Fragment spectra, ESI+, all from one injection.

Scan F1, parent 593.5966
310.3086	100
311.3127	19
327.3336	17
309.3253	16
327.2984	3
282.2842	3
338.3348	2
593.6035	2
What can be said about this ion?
Best ion formula, uncertain: C38H77N2O2+. A better scan would help confirm this. Retention time: 9.6 min.

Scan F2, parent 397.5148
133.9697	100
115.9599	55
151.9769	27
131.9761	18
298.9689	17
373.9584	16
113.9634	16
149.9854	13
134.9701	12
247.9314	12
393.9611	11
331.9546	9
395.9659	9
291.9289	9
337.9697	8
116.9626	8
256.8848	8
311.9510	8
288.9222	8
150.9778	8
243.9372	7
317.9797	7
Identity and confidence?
Likely inorganic or metal-containing ion. Retention time: 13.0 min.

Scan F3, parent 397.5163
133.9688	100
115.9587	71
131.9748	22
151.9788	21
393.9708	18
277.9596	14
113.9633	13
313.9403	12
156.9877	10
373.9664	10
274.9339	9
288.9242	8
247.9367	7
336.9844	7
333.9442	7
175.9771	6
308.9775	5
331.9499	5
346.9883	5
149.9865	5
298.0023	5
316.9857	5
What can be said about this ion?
Likely inorganic or metal-containing ion. Retention time: 13.0 min.

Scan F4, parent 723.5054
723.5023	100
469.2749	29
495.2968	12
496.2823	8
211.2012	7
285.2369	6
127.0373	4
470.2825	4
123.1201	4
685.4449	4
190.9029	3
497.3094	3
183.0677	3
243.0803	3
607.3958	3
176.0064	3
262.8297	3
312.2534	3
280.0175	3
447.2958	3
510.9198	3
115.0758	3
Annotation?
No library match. No formula scored well. Low-mass fragments fit 115.0758 C6H11O2+. Retention time: 9.1 min.

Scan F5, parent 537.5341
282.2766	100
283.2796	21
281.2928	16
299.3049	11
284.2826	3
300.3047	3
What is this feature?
The ion is C34H69N2O2+. A better scan would help confirm this. Retention time: 10.4 min.

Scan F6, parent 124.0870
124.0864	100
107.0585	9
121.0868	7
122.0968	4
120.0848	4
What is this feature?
C6H10N3+; most likely C6H9N3 as [M+H]+. No structure assigned. Retention time: 12.2 min.

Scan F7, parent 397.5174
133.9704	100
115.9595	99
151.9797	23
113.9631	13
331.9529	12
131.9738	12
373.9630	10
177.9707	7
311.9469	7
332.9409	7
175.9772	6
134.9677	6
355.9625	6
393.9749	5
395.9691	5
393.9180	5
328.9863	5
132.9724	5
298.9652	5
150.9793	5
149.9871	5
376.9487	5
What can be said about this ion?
Likely inorganic or metal-containing ion. Retention time: 13.0 min.

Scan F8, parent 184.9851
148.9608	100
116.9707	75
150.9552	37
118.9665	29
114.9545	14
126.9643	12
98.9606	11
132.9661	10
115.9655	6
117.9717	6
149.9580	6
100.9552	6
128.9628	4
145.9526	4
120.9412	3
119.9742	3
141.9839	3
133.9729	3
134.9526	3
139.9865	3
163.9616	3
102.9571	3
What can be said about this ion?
Likely inorganic or metal-containing ion. Retention time: 12.4 min.

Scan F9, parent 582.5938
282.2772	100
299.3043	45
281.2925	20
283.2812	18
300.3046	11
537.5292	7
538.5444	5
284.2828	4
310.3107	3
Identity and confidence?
Best ion formula, uncertain: C36H76N3O2+. A better scan would help confirm this. Retention time: 10.4 min.

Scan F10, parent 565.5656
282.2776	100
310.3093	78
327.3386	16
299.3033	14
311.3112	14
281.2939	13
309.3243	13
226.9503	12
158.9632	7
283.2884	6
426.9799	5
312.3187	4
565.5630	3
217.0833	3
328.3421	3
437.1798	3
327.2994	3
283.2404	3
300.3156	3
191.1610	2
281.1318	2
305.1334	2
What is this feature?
The ion is C36H73N2O2+. A better scan would help confirm this. Retention time: 11.5 min.

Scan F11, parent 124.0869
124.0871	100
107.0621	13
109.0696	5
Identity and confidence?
The ion is C6H10N3+. A better scan would help confirm this. Retention time: 12.2 min.

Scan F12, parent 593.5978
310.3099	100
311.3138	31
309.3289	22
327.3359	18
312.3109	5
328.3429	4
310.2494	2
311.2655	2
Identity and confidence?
C38H77N2O2+; most likely C38H76N2O2 as [M+H]+. No structure assigned. A better scan would help confirm this. Retention time: 9.6 min.
Annotated peaks: m/z 327.3359 C20H43N2O+; m/z 310.3099 C20H40NO+
Chance of each structure for C38H76N2O2 [M+H]+: 0.28 CCCCCCCCCCCCCCCCCC(=O)NCCNC(=O)CCCCCCCCCCCCCCCCC; 0.06 CC(C)CCCCCCCCCCCCCCC(=O)NCCNC(=O)CCCCCCCCCCCCCCC(C)C; 0.66 other

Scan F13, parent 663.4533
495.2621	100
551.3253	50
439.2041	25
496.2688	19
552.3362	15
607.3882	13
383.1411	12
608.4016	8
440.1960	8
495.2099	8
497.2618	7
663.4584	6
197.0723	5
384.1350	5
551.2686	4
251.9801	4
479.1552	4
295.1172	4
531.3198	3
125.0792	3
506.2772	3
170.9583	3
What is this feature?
Best ion formula, uncertain: C42H64O4P+. A better scan would help confirm this. Retention time: 10.2 min.

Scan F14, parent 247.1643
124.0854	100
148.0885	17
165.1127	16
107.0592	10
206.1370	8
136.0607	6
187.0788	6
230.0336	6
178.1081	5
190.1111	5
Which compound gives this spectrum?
Best ion formula, uncertain: C11H23N2O4+. A better scan would help confirm this. Retention time: 12.2 min.

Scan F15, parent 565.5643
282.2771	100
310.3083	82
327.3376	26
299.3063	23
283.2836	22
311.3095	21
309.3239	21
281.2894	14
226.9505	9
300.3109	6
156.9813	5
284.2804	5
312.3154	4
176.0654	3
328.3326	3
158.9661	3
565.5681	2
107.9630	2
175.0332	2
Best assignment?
The ion is C36H73N2O2+. A better scan would help confirm this. Retention time: 11.5 min.

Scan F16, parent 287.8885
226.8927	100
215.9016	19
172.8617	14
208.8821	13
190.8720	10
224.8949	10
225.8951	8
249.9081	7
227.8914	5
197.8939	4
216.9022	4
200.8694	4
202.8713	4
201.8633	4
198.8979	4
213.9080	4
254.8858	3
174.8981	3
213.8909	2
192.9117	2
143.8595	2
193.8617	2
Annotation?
Likely inorganic or metal-containing ion. Retention time: 12.7 min.

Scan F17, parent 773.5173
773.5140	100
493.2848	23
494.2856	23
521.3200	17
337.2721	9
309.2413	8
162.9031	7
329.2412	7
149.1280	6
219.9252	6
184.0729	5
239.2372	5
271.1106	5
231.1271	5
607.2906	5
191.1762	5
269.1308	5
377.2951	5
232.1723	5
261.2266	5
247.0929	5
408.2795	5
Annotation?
Likely siloxane background ion. A better scan would help confirm this. Retention time: 9.0 min.

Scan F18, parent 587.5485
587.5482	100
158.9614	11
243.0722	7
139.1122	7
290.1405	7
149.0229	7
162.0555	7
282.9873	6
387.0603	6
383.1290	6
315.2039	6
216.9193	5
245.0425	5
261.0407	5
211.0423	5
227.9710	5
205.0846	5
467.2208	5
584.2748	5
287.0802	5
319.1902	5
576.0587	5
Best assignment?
Best ion formula, uncertain: C36H72N2NaO2+. Another ion of the same compound would help confirm this. Retention time: 11.4 min.

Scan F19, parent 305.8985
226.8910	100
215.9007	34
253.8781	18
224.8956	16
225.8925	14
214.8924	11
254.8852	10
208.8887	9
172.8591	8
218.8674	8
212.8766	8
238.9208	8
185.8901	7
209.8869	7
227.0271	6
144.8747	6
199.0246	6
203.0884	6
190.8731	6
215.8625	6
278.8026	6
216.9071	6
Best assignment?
Likely inorganic or metal-containing ion. Retention time: 12.7 min.

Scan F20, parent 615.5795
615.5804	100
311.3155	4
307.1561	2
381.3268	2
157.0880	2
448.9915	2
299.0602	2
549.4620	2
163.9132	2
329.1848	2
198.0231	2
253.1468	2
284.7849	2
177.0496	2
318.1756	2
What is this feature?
Best ion formula, uncertain: C38H76N2NaO2+. Another ion of the same compound would help confirm this. Retention time: 9.6 min.

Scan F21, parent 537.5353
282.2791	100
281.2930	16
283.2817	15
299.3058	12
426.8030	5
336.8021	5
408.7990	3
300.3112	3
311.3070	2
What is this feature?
[M+H]+ of C34H68N2O2; a weak lead is N-[2-(hexadecanoylamino)ethyl]hexadecanamide, CCCCCCCCCCCCCCCC(=O)NCCNC(=O)CCCCCCCCCCCCCCC or something close to it. Likely class: Fatty Acyls. A better scan would help confirm this. Retention time: 10.4 min.
Annotated peaks: m/z 299.3058 C18H39N2O+; m/z 282.2791 C18H36NO+
Chance of each structure for C34H68N2O2 [M+H]+: 0.59 N-[2-(hexadecanoylamino)ethyl]hexadecanamide, CCCCCCCCCCCCCCCC(=O)NCCNC(=O)CCCCCCCCCCCCCCC; 0.41 other

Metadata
Source given for the study: Coral
Mass spectrometer: Q Exactive
Material: whole coral
Title: Coral Organelles
Repository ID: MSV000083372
